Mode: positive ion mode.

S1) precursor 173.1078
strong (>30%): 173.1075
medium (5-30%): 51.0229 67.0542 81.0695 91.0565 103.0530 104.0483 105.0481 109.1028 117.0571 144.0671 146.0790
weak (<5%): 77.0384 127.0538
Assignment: Best ion formula, uncertain: C11H13N2+. Observed at 16.2 min.

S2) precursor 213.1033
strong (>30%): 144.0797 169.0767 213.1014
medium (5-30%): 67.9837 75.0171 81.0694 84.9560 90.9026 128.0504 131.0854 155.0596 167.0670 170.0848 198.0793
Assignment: Ion C13H13N2O+, likely [M+H]+ of C13H12N2O; structure open. A better scan would help confirm this. Confidence 0.79. Observed at 16.2 min.
Peak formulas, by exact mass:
  m/z 81.0694 C6H9+ (C7H4N2O lost)
  m/z 128.0504 C9H6N+ (C4H7NO lost)
  m/z 131.0854 C10H11+ (C3H2N2O lost)
  m/z 155.0596 C10H7N2+ (C3H6O lost)
  m/z 169.0767 C11H9N2+ (C2H4O lost)
  m/z 170.0848 C11H10N2+•
  m/z 198.0793 C12H10N2O+•
  m/z 213.1014 C13H13N2O+ (precursor)
Candidates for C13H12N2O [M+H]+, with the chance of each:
  Harmine, COc1ccc2c(c1)[nH]c1c(C)nccc12: 0.31
  6-Methoxyharman, COc1ccc2[nH]c3c(C)nccc3c2c1: 0.11
  7-methoxy-1-methyl-2H-pyrido[3,4-b]indole, COc1ccc2c3cc[nH]c(C)c-3nc2c1: 0.06
  other: 0.52

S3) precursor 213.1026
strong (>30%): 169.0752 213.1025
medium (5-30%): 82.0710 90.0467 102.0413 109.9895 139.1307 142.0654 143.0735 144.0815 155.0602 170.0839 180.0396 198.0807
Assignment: Ion C13H13N2O+, likely [M+H]+ of C13H12N2O; structure open. A better scan would help confirm this. Confidence 0.82. Observed at 16.2 min.
Peak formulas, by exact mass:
  m/z 90.0467 C7H6+•
  m/z 142.0654 C10H8N+ (C3H5NO lost)
  m/z 143.0735 C10H9N+•
  m/z 144.0815 C10H10N+ (C3H3NO lost)
  m/z 155.0602 C10H7N2+ (C3H6O lost)
  m/z 169.0752 C11H9N2+ (C2H4O lost)
  m/z 170.0839 C11H10N2+•
  m/z 213.1025 C13H13N2O+ (precursor)
Candidates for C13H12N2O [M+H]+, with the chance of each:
  Harmine, COc1ccc2c(c1)[nH]c1c(C)nccc12: 0.33
  6-Methoxyharman, COc1ccc2[nH]c3c(C)nccc3c2c1: 0.11
  other: 0.56

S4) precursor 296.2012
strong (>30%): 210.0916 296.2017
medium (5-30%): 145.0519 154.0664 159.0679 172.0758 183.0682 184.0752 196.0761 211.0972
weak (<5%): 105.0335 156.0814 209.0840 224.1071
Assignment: Best ion formula, uncertain: C20H26NO+. Confidence 0.81. Observed at 16.2 min.
Peak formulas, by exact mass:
  m/z 105.0335 C7H5O+ (C13H21N lost)
  m/z 145.0519 C9H7NO+•
  m/z 156.0814 C11H10N+ (C9H16O lost)
  m/z 159.0679 C10H9NO+•
  m/z 172.0758 C11H10NO+ (C9H16 lost)
  m/z 183.0682 C12H9NO+•
  m/z 184.0752 C12H10NO+ (C8H16 lost)
  m/z 196.0761 C13H10NO+ (C7H16 lost)
  m/z 210.0916 C14H12NO+ (C6H14 lost)
  m/z 224.1071 C15H14NO+ (C5H12 lost)
  m/z 296.2017 C20H26NO+ (precursor)

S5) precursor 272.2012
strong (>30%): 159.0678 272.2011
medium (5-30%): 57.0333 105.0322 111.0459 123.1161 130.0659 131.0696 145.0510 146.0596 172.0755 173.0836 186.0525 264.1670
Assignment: Tentatively 2-Nonylquinolin-4(1h)-One, CCCCCCCCCc1cc(=O)c2ccccc2[nH]1 or a related isomer (C18H25NO, [M+H]+). Class: Quinolines and derivatives. Confidence 0.58. Observed at 16.2 min.
Peak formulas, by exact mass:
  m/z 57.0333 C3H5O+
  m/z 123.1161 C9H15+ (C9H11NO lost)
  m/z 130.0659 C9H8N+ (C9H18O lost)
  m/z 146.0596 C9H8NO+ (C9H18 lost)
  m/z 159.0678 C10H9NO+•
  m/z 172.0755 C11H10NO+ (C7H16 lost)
  m/z 272.2011 C18H26NO+ (precursor)
Candidates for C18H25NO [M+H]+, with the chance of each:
  2-Nonylquinolin-4(1h)-One, CCCCCCCCCc1cc(=O)c2ccccc2[nH]1: 0.31
  1-methyl-2-octylquinolin-4-one, CCCCCCCCc1cc(=O)c2ccccc2n1C: 0.05
  other: 0.64

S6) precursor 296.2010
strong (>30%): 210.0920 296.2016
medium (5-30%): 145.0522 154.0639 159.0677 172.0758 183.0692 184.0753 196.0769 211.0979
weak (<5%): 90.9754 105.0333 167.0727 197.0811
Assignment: Best ion formula, uncertain: C20H26NO+. Confidence 0.81. Observed at 16.2 min.
Peak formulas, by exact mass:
  m/z 105.0333 C7H5O+ (C13H21N lost)
  m/z 145.0522 C9H7NO+•
  m/z 159.0677 C10H9NO+•
  m/z 167.0727 C12H9N+•
  m/z 172.0758 C11H10NO+ (C9H16 lost)
  m/z 184.0753 C12H10NO+ (C8H16 lost)
  m/z 210.0920 C14H12NO+ (C6H14 lost)
  m/z 296.2016 C20H26NO+ (precursor)

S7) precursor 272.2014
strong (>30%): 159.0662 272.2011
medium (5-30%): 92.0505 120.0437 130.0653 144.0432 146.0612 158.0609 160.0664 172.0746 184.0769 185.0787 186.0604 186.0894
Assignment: The ion is C18H26NO+. Observed at 16.2 min.

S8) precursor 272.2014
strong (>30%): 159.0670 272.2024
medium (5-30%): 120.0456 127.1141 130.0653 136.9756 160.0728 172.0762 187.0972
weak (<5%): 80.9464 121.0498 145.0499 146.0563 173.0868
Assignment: Tentatively 2-Nonylquinolin-4(1h)-One, CCCCCCCCCc1cc(=O)c2ccccc2[nH]1 or a related isomer (C18H25NO, [M+H]+). Observed at 16.2 min.

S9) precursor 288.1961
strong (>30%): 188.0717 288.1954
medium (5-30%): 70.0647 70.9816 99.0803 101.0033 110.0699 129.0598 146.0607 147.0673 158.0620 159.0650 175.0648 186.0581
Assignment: The ion is C18H26NO2+. Observed at 16.3 min.

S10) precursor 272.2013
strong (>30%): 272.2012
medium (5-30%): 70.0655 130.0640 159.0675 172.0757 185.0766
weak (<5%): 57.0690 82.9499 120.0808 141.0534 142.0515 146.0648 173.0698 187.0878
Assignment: Ion C18H26NO+, likely [M+H]+ of C18H25NO; structure open. Observed at 16.3 min.

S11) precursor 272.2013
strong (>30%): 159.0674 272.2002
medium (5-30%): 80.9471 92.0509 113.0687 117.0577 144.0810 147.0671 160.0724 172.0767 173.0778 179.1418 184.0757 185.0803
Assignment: Ion C18H26NO+, likely [M+H]+ of C18H25NO; structure open. Class: Quinolines and derivatives. Confidence 0.84. Observed at 16.3 min.
Peak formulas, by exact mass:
  m/z 117.0577 C8H7N+•
  m/z 144.0810 C10H10N+ (C8H16O lost)
  m/z 147.0671 C9H9NO+•
  m/z 159.0674 C10H9NO+•
  m/z 172.0767 C11H10NO+ (C7H16 lost)
  m/z 272.2002 C18H26NO+ (precursor)

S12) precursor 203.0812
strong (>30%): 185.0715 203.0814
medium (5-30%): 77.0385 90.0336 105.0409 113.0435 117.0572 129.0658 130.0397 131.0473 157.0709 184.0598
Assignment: Tentatively Vasicinone, O=c1c2ccccc2nc2n1CCC2O or a related isomer (C11H10N2O2, [M+H]+). Confidence 0.69. Observed at 16.3 min.
Peak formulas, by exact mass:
  m/z 77.0385 C6H5+ (C5H6N2O2 lost)
  m/z 90.0336 C6H4N+ (C5H7NO2 lost)
  m/z 185.0715 C11H9N2O+ (H2O lost)
  m/z 203.0814 C11H11N2O2+ (precursor)
Candidates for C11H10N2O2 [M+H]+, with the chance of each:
  Vasicinone, O=c1c2ccccc2nc2n1CCC2O: 0.37
  other: 0.63

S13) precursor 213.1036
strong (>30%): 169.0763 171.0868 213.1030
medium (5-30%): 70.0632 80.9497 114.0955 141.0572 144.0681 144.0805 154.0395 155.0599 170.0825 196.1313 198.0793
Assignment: By mass alone: 144.0805 C10H10N+. Observed at 16.3 min.

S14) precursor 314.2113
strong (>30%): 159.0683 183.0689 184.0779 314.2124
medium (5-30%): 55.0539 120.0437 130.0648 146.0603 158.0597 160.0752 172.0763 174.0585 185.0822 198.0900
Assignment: Ion C20H28NO2+, likely [M+H]+ of C20H27NO2; structure open. Class: Quinolines and derivatives. Confidence 0.76. Observed at 16.3 min.
Peak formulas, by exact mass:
  m/z 55.0539 C4H7+
  m/z 120.0437 C7H6NO+ (C13H22O lost)
  m/z 130.0648 C9H8N+ (C11H20O2 lost)
  m/z 146.0603 C9H8NO+ (C11H20O lost)
  m/z 158.0597 C10H8NO+ (C10H20O lost)
  m/z 159.0683 C10H9NO+•
  m/z 160.0752 C10H10NO+ (C10H18O lost)
  m/z 172.0763 C11H10NO+ (C9H18O lost)
  m/z 183.0689 C12H9NO+•
  m/z 314.2124 C20H28NO2+ (precursor)

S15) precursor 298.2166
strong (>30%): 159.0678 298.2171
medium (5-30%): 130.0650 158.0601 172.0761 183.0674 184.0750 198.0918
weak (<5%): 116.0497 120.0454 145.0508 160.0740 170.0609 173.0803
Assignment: By mass alone: 130.0650 C9H8N+, 116.0497 C8H6N+. Possible markers: 130.0650 (indole methylene). Observed at 16.3 min.

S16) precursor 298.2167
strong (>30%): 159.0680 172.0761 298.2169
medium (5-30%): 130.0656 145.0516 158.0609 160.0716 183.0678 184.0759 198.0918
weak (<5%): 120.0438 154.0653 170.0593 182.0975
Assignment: Ranked ion formulas (unconfirmed): C20H28NO+ 0.89. Top candidate: [M+H]+ of C20H27NO. Under C20H28NO+: assigned ions: 198.0918 C13H12NO+, 184.0759 C12H10NO+, 182.0975 C13H12N+, 172.0761 C11H10NO+, 170.0593 C11H8NO+, 158.0609 C10H8NO+, 154.0653 C11H8N+, 130.0656 C9H8N+, 120.0438 C7H6NO+. Observed at 16.3 min.

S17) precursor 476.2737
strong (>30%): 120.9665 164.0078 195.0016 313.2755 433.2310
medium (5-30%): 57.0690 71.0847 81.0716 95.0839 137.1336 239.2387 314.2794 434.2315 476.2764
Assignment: The ion is C21H44NNaO7P+. A better scan would help confirm this. Observed at 16.3 min.

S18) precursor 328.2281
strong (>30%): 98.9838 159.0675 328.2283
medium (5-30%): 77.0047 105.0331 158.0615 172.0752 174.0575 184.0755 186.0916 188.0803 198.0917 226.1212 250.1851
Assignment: Best ion formula, uncertain: C21H30NO2+. Confidence 0.60. Observed at 16.3 min.
Peak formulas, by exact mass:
  m/z 105.0331 C7H5O+
  m/z 159.0675 C10H9NO+•
  m/z 172.0752 C11H10NO+ (C10H20O lost)
  m/z 184.0755 C12H10NO+ (C9H20O lost)
  m/z 186.0916 C12H12NO+ (C9H18O lost)
  m/z 198.0917 C13H12NO+ (C8H18O lost)
  m/z 328.2283 C21H30NO2+ (precursor)

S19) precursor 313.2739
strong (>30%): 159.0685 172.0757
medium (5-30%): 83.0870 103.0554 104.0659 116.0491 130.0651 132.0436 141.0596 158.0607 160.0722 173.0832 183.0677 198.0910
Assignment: The ion is C19H37O3+. May be an in-source fragment. Much of the strong signal is not assigned to this ion. Observed at 16.3 min.

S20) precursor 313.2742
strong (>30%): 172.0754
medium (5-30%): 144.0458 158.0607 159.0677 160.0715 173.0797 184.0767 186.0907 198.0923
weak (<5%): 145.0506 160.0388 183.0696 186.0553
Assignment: The ion is C19H37O3+. May be an in-source fragment. Much of the strong signal is not assigned to this ion. Observed at 16.3 min.

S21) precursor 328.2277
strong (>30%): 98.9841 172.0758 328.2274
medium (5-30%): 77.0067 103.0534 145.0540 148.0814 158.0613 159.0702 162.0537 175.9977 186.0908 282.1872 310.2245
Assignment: The ion is C21H30NO2+. Observed at 16.3 min.

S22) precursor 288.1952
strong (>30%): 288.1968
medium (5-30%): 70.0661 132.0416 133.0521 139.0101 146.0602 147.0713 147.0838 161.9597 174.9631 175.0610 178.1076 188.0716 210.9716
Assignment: The ion is C18H26NO2+. A better scan would help confirm this. Observed at 16.4 min.

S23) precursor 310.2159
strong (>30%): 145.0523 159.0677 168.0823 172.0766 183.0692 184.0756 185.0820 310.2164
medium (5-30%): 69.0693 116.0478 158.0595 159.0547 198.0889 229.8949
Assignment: By mass alone: 69.0693 C5H9+. Observed at 16.4 min.

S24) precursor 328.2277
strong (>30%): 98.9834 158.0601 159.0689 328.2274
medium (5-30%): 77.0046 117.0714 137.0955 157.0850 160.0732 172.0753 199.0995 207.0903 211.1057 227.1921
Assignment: Best ion formula, uncertain: C21H30NO2+. Observed at 16.4 min.

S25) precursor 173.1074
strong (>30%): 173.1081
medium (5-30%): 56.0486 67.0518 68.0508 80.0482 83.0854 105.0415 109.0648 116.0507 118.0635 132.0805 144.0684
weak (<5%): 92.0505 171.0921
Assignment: The ion is C11H13N2+. Observed at 16.4 min.

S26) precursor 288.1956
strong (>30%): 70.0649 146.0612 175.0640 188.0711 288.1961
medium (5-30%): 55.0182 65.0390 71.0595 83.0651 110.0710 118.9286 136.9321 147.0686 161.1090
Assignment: The ion is C18H26NO2+. Observed at 16.4 min.

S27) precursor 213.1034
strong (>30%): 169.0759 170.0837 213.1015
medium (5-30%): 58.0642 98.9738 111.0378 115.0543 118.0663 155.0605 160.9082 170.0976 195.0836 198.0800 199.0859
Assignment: Tentatively Harmine, COc1ccc2c(c1)[nH]c1c(C)nccc12 (C13H12N2O, [M+H]+). A better scan would help confirm this. Confidence 0.68. Observed at 16.4 min.
Peak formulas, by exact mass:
  m/z 58.0642 C3H8N+ (C10H5NO lost)
  m/z 115.0543 C9H7+ (C4H6N2O lost)
  m/z 155.0605 C10H7N2+ (C3H6O lost)
  m/z 169.0759 C11H9N2+ (C2H4O lost)
  m/z 170.0837 C11H10N2+•
  m/z 213.1015 C13H13N2O+ (precursor)
Candidates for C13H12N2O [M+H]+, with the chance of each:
  Harmine, COc1ccc2c(c1)[nH]c1c(C)nccc12: 0.68
  other: 0.32

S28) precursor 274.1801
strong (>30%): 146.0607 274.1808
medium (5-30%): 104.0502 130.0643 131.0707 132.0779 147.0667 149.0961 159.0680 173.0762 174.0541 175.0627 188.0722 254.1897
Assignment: Ion C17H24NO2+, likely [M+H]+ of C17H23NO2; structure open. Observed at 16.4 min.

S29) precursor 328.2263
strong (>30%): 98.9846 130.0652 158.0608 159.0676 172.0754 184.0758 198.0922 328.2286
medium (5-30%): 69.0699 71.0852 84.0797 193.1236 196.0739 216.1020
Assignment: By mass alone: 130.0652 C9H8N+, 71.0852 C5H11+, 69.0699 C5H9+. Possible markers: 130.0652 (indole methylene). Observed at 16.4 min.

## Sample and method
Source: Pseudomonas aeruginosa
Mass spectrometer: timsTOF Pro
Study design: Clinical Pseudomonas aeruginosa isolates were grown in LB medium under standard conditions and their cell-pellet metabolomes profiled by untargeted LC-MS. Strains were grouped by virulence (Galleria mellonella model) and biofilm phenotype to find metabolites that distinguish virulent from avirulent strains.
Preparation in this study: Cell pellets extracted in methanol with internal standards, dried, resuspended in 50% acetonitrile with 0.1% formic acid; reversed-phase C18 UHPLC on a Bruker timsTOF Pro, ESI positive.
Extract: methanol
Strain: isolate F2030
Time: grown to OD600 about 2
Material: bacterial cell pellet
Medium: LB medium
Method: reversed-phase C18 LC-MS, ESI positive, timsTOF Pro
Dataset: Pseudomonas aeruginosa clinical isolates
